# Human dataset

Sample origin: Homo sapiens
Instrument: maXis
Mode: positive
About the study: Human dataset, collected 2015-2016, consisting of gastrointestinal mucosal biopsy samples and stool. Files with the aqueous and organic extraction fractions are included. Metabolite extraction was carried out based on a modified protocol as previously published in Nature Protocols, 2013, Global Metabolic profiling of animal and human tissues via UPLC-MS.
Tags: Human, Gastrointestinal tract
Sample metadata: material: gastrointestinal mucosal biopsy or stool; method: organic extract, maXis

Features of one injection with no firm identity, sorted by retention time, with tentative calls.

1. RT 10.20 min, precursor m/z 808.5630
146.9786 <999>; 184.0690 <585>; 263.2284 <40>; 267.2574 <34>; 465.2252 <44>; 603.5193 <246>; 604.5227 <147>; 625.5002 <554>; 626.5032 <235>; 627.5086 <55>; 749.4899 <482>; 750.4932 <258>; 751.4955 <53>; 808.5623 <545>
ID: Tentative composition C42H83NO11P+. This scan alone may not settle the call. Confidence 0.66.
Peak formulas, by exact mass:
m/z 808.5623 C42H83NO11P+ precursor
m/z 750.4932 C38H73NO11P+ loss of C4H10
m/z 749.4899 C39H74O11P+ loss of C3H9N
m/z 625.5002 C37H69O7+
m/z 603.5193 C35H71O7+
m/z 465.2252 C21H38O9P+
Ranked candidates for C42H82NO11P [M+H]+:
0.28 CCCCCCCCCCCCCCCC(=O)OCC(COP(=O)([O-])OCC[N+](C)(C)C)OC(=O)CCCCCCCC1OOC(CCCCCCCC)O1
0.72 none of these

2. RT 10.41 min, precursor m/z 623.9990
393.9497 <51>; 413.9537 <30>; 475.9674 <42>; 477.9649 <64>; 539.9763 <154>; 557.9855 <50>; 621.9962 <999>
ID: Reads as inorganic or metal-containing ion. Confidence 0.80.

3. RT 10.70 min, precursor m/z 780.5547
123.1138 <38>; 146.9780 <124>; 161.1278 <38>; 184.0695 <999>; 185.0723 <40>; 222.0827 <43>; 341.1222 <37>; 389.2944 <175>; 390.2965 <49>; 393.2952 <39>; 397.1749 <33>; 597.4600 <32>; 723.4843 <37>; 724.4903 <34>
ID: Tentative composition C44H79NO8P+.

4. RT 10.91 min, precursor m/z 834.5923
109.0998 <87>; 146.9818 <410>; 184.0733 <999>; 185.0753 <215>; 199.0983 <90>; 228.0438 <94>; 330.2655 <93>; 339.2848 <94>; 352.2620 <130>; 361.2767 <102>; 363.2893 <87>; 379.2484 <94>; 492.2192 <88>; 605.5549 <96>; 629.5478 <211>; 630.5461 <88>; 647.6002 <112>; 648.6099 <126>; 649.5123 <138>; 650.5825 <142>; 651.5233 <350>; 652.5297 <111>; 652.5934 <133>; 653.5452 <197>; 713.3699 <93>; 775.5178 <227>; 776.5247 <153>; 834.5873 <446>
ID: Tentatively the lipid PC 40:6 (C48H84NO8P, [M+H]+). Confidence 0.58.
Peak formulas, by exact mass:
m/z 776.5247 C44H75NO8P+ loss of C4H10
m/z 648.6099 C45H78NO+
m/z 647.6002 C42H79O4+
m/z 630.5461 C40H72NO4+
m/z 629.5478 C41H73O4+
m/z 379.2484 C22H35O5+
m/z 363.2893 C23H39O3+
m/z 330.2655 C18H36NO4+
m/z 184.0733 C5H15NO4P+
m/z 109.0998 C8H13+

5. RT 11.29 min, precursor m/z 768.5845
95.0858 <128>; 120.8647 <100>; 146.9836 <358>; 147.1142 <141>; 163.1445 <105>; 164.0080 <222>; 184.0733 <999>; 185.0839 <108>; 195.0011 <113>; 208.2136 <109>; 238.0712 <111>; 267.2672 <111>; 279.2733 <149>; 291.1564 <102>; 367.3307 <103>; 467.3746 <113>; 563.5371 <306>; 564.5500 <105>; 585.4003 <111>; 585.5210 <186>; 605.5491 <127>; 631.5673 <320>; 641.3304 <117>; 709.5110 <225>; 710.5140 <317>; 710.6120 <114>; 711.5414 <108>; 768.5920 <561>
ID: Precursor loses C3H9N to 709.5110. Small ions: 95.0858 C7H11+.

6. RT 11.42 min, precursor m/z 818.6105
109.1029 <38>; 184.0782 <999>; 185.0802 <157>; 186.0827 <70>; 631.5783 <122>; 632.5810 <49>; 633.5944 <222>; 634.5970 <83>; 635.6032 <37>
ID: Tentative composition C48H85NO7P+. This scan alone may not settle the call. Much of the strong signal is not assigned to this ion.

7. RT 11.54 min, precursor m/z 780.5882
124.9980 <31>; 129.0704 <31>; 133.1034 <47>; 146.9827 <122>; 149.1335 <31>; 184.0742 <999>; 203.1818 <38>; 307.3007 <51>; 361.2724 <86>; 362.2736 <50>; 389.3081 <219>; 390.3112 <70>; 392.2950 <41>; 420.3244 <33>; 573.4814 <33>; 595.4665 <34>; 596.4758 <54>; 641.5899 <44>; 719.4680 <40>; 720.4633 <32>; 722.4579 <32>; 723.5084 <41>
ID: Tentative composition C45H83NO7P+.
Peak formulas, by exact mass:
m/z 641.5899 C43H77O3+
m/z 392.2950 C27H38NO+
m/z 361.2724 C23H37O3+
m/z 307.3007 C21H39O+
m/z 146.9827 C4H4O4P+

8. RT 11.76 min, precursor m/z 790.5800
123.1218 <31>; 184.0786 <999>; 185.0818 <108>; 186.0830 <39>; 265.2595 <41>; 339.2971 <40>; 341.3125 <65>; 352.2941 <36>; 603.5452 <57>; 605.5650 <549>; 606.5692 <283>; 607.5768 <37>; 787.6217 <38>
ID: Tentative composition C46H81NO7P+. This scan alone may not settle the call. Much of the strong signal is not assigned to this ion.

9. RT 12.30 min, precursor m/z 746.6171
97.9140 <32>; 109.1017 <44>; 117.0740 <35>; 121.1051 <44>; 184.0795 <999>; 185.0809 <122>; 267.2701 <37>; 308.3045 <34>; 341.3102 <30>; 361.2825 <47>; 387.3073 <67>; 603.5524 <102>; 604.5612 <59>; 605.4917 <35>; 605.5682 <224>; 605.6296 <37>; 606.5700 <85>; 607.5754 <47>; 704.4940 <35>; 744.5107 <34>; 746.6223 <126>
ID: Tentative composition C41H85N3O6P+. This scan alone may not settle the call. Much of the strong signal is not assigned to this ion.

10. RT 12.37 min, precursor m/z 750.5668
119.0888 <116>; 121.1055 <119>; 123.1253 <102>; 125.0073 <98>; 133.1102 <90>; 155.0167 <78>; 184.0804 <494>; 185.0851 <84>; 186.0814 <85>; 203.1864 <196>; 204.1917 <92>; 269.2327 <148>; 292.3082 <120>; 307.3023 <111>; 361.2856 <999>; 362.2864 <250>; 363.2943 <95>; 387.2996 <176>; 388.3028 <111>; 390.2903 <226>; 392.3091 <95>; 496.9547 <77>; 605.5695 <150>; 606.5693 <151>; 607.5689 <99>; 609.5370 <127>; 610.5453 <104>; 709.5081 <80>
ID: Ranked ion formulas (unconfirmed): C40H81NO9P+ (score 0.16, explains 80%).

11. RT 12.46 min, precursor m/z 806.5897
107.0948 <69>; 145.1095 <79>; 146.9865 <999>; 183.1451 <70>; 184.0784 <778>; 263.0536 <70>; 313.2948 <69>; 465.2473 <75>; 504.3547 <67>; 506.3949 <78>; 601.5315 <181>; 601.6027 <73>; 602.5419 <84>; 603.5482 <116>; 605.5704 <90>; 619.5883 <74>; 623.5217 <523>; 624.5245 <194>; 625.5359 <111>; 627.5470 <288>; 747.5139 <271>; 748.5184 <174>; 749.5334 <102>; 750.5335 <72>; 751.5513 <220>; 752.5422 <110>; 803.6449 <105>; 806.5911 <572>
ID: Tentative composition C43H85NO10P+. Likely class: Glycerophospholipids. Confidence 0.54.
Peak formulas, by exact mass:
m/z 806.5911 C43H85NO10P+ precursor
m/z 752.5422 C39H79NO10P+ loss of C4H6
m/z 751.5513 C40H80O10P+ loss of C3H5N
m/z 749.5334 C40H78O10P+ loss of C3H7N
m/z 747.5139 C40H76O10P+ loss of C3H9N
m/z 627.5470 C38H76O4P+
m/z 625.5359 C38H73O6+
m/z 623.5217 C38H71O6+
m/z 603.5482 C36H76O4P+
m/z 601.5315 C36H74O4P+
m/z 506.3949 C27H57NO5P+

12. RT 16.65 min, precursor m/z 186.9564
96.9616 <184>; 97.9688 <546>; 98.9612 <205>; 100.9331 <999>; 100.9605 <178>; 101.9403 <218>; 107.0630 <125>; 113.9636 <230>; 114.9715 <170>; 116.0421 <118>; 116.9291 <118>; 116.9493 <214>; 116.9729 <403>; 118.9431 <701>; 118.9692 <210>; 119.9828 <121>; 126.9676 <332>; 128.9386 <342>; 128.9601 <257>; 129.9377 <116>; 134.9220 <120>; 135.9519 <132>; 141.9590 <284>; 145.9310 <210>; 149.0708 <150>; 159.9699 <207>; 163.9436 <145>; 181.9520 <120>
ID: Reads as inorganic or metal-containing ion. This scan alone may not settle the call. Confidence 0.78.
